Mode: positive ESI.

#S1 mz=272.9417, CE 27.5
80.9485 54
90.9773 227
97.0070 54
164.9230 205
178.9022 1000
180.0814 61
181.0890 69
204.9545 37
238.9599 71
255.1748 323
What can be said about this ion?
Likely inorganic or metal-containing ion. (p = 0.80) The spectrum may be mixed. Retention time: 26.1 min.

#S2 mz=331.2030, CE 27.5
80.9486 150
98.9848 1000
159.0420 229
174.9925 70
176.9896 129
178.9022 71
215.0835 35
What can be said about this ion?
Ranked ion formulas (unconfirmed): C17H32O4P+ (score 0.21, explains 44%). The spectrum may be mixed. Retention time: 29.2 min.

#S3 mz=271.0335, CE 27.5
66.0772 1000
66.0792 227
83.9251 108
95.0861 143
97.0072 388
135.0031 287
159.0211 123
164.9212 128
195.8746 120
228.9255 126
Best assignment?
Unassigned. The spectrum may be mixed. Retention time: 33.3 min.

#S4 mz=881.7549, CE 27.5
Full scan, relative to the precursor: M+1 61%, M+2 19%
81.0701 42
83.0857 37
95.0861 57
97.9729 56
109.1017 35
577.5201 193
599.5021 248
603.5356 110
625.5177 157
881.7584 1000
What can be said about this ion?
Likely formula C55H102O6 ([M+Na]+, ion C55H102NaO6+). Likely class: Glycerolipids. (p = 0.91). Retention time: 21.4 min.
Peaks: 881.7584 precursor | 625.5177 C39H70NaO4+ | 599.5021 C37H68NaO4+ | 109.1017 C8H13+ | 95.0861 C7H11+ | 83.0857 C6H11+ | 81.0701 C6H9+

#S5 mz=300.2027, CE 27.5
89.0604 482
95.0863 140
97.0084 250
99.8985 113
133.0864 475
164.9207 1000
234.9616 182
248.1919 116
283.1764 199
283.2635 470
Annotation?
Low-mass fragments fit 95.0863 C7H11+, 89.0604 C4H9O2+. The spectrum may be mixed. Retention time: 33.7 min.

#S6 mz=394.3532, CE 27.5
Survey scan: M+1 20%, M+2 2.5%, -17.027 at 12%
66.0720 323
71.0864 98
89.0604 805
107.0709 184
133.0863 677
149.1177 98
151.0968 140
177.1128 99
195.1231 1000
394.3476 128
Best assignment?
Likely formula C21H44O5 ([M+NH4]+, ion C21H48NO5+). Likely class: Organooxygen compounds. (p = 0.89). Retention time: 24.5 min.
Peaks: 195.1231 C8H19O5+ | 151.0968 C6H15O4+ | 149.1177 C7H17O3+ | 107.0709 C4H11O3+ | 71.0864 C5H11+
Chance of each structure for C21H44O5 [M+NH4]+: 0.23 2-[2-[2-(2-tridecoxyethoxy)ethoxy]ethoxy]ethanol, CCCCCCCCCCCCCOCCOCCOCCOCCO | 0.04 CCCCCCCCCCCC(C)OCCOCCOCCOCCO (in silico) | 0.73 not listed

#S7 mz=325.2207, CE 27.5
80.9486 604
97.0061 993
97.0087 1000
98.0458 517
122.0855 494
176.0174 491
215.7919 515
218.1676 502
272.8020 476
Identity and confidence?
The ion is C18H30NO4+. What was isolated is the M+1 isotope of that ion. Retention time: 34.7 min.

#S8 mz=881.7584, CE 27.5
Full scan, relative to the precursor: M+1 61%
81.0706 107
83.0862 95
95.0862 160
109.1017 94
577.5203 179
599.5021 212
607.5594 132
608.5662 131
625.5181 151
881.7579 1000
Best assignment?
Likely formula C55H102O6 ([M+Na]+, ion C55H102NaO6+). Likely class: Glycerolipids. (p = 0.87). Retention time: 22.5 min.
Peaks: 881.7579 precursor | 625.5181 C39H70NaO4+ | 599.5021 C37H68NaO4+ | 109.1017 C8H13+ | 95.0862 C7H11+ | 83.0862 C6H11+ | 81.0706 C6H9+

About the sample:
Species: Homo sapiens
Acquired on: Thermo Q Exactive Orbitrap
Strain: TERT-hWA
Treatment: adipogenic differentiation cocktail
Method: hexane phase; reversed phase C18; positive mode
Material: Adipocyte spheroids
Time: day 12
Extract: hexane phase
Dataset: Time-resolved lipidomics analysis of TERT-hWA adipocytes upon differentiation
